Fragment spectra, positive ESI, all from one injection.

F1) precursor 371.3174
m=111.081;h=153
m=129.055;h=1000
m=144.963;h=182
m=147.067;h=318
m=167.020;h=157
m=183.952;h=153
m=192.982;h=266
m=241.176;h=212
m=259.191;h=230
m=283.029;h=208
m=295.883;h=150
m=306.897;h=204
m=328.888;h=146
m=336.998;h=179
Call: The ion is C22H43O4+. A better scan would help confirm this. Some main peaks are unassigned, so the spectrum may be mixed. It comes off at 2.8 min.

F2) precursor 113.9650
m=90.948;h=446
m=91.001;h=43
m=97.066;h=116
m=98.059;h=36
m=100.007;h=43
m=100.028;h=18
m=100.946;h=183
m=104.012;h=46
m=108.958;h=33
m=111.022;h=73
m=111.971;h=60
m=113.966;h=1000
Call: Probably not a sample metabolite as such: iron adduct ion, FeC2H4NO+. Estimated probability 0.96. It comes off at 2.8 min.

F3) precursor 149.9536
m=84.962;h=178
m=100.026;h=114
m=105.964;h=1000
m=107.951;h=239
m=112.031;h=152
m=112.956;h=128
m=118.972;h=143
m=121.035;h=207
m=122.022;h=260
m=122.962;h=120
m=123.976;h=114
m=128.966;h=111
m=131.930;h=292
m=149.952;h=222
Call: Reads as inorganic or metal-containing ion. Estimated probability 0.65. It comes off at 2.8 min.

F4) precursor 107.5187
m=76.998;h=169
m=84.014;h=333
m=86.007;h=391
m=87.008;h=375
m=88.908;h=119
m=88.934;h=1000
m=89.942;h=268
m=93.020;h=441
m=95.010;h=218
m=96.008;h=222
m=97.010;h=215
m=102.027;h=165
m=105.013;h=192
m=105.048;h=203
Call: No formula scored well. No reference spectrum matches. It comes off at 2.8 min.

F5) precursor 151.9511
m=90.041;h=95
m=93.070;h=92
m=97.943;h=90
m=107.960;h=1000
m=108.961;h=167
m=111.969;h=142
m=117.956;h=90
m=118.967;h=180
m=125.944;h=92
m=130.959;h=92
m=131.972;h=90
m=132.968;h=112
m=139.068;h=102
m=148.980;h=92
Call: Reads as inorganic or metal-containing ion. Estimated probability 0.65. It comes off at 2.9 min.

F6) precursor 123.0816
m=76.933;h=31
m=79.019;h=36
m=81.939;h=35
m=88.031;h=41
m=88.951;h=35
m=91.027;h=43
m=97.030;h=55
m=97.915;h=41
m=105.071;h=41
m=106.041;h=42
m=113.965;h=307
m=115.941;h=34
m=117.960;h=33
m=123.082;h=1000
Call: Mass differences fit H2O to 105.071. No formula scored well. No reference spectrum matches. It comes off at 2.9 min.

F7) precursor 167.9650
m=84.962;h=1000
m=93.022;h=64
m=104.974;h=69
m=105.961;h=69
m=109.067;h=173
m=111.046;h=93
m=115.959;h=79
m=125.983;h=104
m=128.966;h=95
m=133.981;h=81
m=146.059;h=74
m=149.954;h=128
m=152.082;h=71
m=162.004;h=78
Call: Reads as inorganic or metal-containing ion. A better scan would help confirm this. Estimated probability 0.76. It comes off at 2.9 min.

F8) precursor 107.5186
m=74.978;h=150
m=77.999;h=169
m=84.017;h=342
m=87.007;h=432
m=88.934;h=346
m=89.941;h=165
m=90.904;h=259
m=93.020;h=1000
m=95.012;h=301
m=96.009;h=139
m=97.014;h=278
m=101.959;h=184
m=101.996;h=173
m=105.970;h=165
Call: No formula scored well. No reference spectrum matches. It comes off at 2.9 min.

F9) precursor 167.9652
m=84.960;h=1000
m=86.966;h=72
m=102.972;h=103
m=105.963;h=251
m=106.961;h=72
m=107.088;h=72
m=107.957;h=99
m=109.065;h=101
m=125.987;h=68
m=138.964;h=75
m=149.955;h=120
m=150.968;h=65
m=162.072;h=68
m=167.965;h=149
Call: Reads as inorganic or metal-containing ion. Estimated probability 0.65. It comes off at 2.9 min.

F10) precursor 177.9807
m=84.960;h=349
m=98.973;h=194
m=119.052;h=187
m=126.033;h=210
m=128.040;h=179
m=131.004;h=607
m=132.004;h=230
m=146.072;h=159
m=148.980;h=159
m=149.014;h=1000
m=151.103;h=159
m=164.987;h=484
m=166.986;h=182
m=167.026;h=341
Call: No formula scored well. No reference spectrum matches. It comes off at 2.9 min.

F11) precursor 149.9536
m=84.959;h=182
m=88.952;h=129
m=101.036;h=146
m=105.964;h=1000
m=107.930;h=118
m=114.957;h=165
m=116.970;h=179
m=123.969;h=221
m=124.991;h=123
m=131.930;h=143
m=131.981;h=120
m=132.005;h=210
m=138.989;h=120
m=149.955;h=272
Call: Reads as inorganic or metal-containing ion. Estimated probability 0.65. It comes off at 3.0 min.

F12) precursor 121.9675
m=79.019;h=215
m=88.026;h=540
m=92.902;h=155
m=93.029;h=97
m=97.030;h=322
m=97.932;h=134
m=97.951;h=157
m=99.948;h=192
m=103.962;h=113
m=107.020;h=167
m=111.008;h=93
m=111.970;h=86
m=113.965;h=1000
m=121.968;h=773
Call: Reads as inorganic or metal-containing ion. A better scan would help confirm this. Estimated probability 0.78. It comes off at 3.0 min.

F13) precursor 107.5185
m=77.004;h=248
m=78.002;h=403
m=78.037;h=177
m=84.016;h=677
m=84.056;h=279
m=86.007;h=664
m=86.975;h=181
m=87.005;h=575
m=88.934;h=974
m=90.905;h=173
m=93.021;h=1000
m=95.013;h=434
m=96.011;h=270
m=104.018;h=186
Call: No formula scored well. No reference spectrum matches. It comes off at 3.0 min.

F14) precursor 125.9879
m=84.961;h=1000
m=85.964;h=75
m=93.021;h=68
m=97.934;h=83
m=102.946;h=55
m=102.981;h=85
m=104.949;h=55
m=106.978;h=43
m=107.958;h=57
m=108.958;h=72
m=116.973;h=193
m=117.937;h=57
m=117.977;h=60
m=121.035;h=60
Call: Reads as inorganic or metal-containing ion. Estimated probability 0.65. It comes off at 3.0 min.

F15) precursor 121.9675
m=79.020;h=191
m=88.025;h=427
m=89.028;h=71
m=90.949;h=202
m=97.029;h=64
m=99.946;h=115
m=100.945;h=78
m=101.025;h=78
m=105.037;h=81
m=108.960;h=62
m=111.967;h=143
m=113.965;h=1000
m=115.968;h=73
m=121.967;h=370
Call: Reads as inorganic or metal-containing ion. Estimated probability 0.80. It comes off at 3.0 min.

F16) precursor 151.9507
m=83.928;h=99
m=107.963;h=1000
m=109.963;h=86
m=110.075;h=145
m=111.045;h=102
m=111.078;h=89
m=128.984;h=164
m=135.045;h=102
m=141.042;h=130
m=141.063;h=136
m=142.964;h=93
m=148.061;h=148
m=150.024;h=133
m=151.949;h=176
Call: Mass differences fit CO2 to 107.963. No formula scored well. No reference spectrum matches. It comes off at 3.0 min.

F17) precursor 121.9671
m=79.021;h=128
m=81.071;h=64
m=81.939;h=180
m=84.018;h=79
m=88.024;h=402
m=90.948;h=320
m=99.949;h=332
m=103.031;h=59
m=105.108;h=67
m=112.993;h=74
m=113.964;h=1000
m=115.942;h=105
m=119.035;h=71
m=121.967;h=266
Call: Reads as inorganic or metal-containing ion. Estimated probability 0.80. It comes off at 3.0 min.

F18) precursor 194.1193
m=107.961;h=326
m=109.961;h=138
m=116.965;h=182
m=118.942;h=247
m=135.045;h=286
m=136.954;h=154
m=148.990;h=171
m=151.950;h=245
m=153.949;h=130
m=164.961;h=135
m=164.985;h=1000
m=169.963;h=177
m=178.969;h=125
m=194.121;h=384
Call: Reads as inorganic or metal-containing ion. A better scan would help confirm this. Estimated probability 0.78. It comes off at 3.0 min.

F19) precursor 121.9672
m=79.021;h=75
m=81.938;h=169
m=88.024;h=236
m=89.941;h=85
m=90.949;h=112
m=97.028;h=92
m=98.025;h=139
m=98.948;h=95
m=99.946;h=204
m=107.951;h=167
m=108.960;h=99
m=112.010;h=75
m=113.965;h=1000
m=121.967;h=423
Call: Reads as inorganic or metal-containing ion. Estimated probability 0.80. It comes off at 3.0 min.

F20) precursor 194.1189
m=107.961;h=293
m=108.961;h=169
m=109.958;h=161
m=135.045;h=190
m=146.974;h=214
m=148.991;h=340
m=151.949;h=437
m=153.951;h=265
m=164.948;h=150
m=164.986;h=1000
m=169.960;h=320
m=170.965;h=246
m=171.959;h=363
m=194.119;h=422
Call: Reads as inorganic or metal-containing ion. Estimated probability 0.80. It comes off at 3.0 min.

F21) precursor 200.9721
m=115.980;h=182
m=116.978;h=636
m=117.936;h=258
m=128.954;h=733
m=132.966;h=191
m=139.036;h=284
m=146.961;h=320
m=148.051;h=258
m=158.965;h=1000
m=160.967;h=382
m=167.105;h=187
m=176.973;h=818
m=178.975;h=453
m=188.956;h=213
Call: Reads as inorganic or metal-containing ion. Estimated probability 0.65. It comes off at 3.0 min.

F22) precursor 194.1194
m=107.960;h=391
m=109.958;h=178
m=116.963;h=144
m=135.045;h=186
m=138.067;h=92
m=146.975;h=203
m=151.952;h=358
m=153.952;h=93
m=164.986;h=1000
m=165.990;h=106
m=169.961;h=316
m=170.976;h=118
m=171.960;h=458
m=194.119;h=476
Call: Reads as inorganic or metal-containing ion. A better scan would help confirm this. Estimated probability 0.78. It comes off at 3.0 min.

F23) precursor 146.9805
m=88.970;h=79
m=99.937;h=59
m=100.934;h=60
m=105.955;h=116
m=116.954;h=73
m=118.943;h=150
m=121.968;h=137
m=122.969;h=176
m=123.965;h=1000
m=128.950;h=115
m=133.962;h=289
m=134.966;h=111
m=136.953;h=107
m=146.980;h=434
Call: Reads as inorganic or metal-containing ion. Estimated probability 0.80. It comes off at 3.0 min.

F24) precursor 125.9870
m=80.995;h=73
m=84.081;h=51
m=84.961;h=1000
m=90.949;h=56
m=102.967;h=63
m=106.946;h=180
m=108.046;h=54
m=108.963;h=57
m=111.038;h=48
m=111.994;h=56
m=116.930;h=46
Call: Probably not a sample metabolite as such: magnesium adduct ion, MgC3H4NOS+. Estimated probability 0.61. It comes off at 3.0 min.

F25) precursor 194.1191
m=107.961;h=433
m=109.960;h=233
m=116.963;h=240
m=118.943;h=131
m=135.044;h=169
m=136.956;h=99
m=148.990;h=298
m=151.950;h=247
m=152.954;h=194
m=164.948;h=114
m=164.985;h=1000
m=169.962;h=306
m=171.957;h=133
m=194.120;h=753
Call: Reads as inorganic or metal-containing ion. A better scan would help confirm this. Estimated probability 0.78. It comes off at 3.0 min.

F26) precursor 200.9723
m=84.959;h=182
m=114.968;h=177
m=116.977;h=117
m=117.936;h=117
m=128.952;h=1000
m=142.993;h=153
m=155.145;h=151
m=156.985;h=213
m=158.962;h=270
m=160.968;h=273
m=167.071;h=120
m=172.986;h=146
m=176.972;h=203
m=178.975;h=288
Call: Reads as inorganic or metal-containing ion. Estimated probability 0.65. It comes off at 3.1 min.

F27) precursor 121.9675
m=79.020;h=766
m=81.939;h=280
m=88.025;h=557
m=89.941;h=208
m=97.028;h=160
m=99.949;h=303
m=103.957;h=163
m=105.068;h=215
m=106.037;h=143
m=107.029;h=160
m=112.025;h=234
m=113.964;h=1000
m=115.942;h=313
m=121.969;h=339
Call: Reads as inorganic or metal-containing ion. Estimated probability 0.80. It comes off at 3.1 min.

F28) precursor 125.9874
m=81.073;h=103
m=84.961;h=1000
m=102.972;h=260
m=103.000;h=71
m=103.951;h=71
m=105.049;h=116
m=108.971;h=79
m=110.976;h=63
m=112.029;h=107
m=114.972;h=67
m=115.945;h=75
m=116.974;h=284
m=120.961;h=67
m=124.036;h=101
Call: Reads as inorganic or metal-containing ion. A better scan would help confirm this. Estimated probability 0.76. It comes off at 3.1 min.

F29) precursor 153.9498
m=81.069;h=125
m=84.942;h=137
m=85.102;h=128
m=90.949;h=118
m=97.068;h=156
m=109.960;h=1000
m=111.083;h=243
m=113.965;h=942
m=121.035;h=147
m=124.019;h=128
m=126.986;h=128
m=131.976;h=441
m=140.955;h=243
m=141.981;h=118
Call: Mass differences fit CO2 to 109.960. No formula scored well. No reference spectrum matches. It comes off at 3.1 min.

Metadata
Acquired on: maXis 4G
This injection: run type: blank
Study: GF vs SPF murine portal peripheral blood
